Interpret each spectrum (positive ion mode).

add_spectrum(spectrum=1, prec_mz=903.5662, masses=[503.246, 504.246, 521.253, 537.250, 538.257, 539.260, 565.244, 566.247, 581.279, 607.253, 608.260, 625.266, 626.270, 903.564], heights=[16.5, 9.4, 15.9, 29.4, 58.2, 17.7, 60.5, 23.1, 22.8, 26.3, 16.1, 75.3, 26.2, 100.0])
[M+H]+ of C55H74N4O7; a weak lead is C=Cc1c(C)c2cc3nc(c4c5nc(cc6[nH]c(cc1[nH]2)c(C)c6CC)C(C)=C5C(=O)OC4(O)C(=O)OC)C(CCC(=O)OCC=C(C)CCCC(C)CCCC(C)CCCC(C)C)C3C or something close to it. This scan alone may not settle the call. Retention 12.9 min.
Chance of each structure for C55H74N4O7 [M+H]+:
0.57 C=Cc1c(C)c2cc3nc(c4c5nc(cc6[nH]c(cc1[nH]2)c(C)c6CC)C(C)=C5C(=O)OC4(O)C(=O)OC)C(CCC(=O)OCC=C(C)CCCC(C)CCCC(C)CCCC(C)C)C3C
0.43 other
Peak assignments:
m/z 903.564 C55H75N4O7+ precursor
m/z 625.266 C35H37N4O7+
m/z 608.260 C37H38NO7+
m/z 607.253 C35H35N4O6+
m/z 581.279 C34H37N4O5+
m/z 565.244 C33H33N4O5+
m/z 537.250 C32H33N4O4+
m/z 504.246 C29H34N3O5+

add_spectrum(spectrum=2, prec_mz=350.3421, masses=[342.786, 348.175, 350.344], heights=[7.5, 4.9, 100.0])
Tentative composition C23H44NO+. Another ion of the same compound would help confirm this. Retention 13.5 min.

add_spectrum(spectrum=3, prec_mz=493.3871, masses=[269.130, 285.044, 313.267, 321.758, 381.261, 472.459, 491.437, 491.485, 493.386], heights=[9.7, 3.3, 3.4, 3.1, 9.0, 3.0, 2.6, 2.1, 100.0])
Tentative composition C28H54NaO5+. This scan alone may not settle the call. Retention 13.0 min.

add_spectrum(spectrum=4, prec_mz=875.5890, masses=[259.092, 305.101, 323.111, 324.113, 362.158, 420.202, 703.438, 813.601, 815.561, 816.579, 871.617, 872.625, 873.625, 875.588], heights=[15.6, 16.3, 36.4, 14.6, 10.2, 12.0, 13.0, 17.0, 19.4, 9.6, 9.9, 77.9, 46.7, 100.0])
Tentative composition C48H84NaO12+. Retention 13.4 min.
Peak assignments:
m/z 875.588 C48H84NaO12+ precursor
m/z 815.561 C46H80NaO10+ loss of C2H4O2
m/z 703.438 C38H64NaO10+ loss of C10H20O2
m/z 259.092 C13H16NaO4+

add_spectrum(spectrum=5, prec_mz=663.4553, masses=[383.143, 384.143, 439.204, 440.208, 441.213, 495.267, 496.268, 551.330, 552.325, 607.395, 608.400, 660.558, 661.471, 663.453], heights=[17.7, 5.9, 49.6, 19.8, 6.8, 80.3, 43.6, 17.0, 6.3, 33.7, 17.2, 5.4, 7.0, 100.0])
Likely Tris(2,4-di-tert-butylphenyl)phosphate, CC(C)(C)c1ccc(OP(=O)(Oc2ccc(C(C)(C)C)cc2C(C)(C)C)Oc2ccc(C(C)(C)C)cc2C(C)(C)C)c(C(C)(C)C)c1 (C42H63O4P, [M+H]+). Class: Organic phosphoric acids and derivatives. Retention 14.0 min.
Chance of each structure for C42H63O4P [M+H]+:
0.74 Tris(2,4-di-tert-butylphenyl)phosphate, CC(C)(C)c1ccc(OP(=O)(Oc2ccc(C(C)(C)C)cc2C(C)(C)C)Oc2ccc(C(C)(C)C)cc2C(C)(C)C)c(C(C)(C)C)c1
0.26 other
Peak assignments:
m/z 663.453 C42H64O4P+ precursor
m/z 607.395 C38H56O4P+ loss of C4H8
m/z 551.330 C34H48O4P+ loss of C8H16
m/z 495.267 C30H40O4P+ loss of C12H24
m/z 439.204 C26H32O4P+
m/z 383.143 C22H24O4P+

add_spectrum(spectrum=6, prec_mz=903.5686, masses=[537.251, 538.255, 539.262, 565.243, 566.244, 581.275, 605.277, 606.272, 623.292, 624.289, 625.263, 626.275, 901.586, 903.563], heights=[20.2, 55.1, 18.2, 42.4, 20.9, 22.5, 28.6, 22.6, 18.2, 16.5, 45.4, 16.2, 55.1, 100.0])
[M+H]+ of C55H74N4O7; a weak lead is C=Cc1c(C)c2cc3nc(c4c5nc(cc6[nH]c(cc1[nH]2)c(C)c6CC)C(C)=C5C(=O)OC4(O)C(=O)OC)C(CCC(=O)OCC=C(C)CCCC(C)CCCC(C)CCCC(C)C)C3C or something close to it. This scan alone may not settle the call. Retention 12.8 min.
Chance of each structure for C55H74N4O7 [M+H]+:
0.57 C=Cc1c(C)c2cc3nc(c4c5nc(cc6[nH]c(cc1[nH]2)c(C)c6CC)C(C)=C5C(=O)OC4(O)C(=O)OC)C(CCC(=O)OCC=C(C)CCCC(C)CCCC(C)CCCC(C)C)C3C
0.43 other
Peak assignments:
m/z 903.563 C55H75N4O7+ precursor
m/z 625.263 C35H37N4O7+
m/z 624.289 C38H42NO7+
m/z 623.292 C36H39N4O6+
m/z 605.277 C36H37N4O5+
m/z 581.275 C34H37N4O5+
m/z 565.243 C33H33N4O5+
m/z 537.251 C32H33N4O4+

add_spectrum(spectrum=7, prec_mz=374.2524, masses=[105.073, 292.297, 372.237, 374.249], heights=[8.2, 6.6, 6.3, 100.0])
Tentative composition C23H36NOS+. This scan alone may not settle the call. Retention 13.7 min.

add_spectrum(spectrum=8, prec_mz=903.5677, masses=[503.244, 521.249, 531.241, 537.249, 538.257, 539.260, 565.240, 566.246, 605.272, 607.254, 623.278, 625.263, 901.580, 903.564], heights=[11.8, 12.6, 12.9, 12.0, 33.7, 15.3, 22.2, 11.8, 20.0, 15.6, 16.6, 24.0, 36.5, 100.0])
Tentative composition C55H75N4O7+. This scan alone may not settle the call. Retention 12.8 min.
Peak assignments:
m/z 903.564 C55H75N4O7+ precursor
m/z 625.263 C35H37N4O7+
m/z 623.278 C37H39N2O7+
m/z 607.254 C35H35N4O6+
m/z 537.249 C32H33N4O4+

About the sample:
Organism or sample type: Cyanobacteria
Instrument: maXis
Preparation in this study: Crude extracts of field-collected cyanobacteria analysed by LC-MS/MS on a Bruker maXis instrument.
Study design: A crude extract library of field-collected marine cyanobacteria from Panama and the Red Sea, profiled by LC-MS/MS for natural product discovery. Each run is a different field collection, with no designed comparison between groups.
Method: maXis LC-MS/MS
Material: field-collected marine cyanobacteria crude extract
Project: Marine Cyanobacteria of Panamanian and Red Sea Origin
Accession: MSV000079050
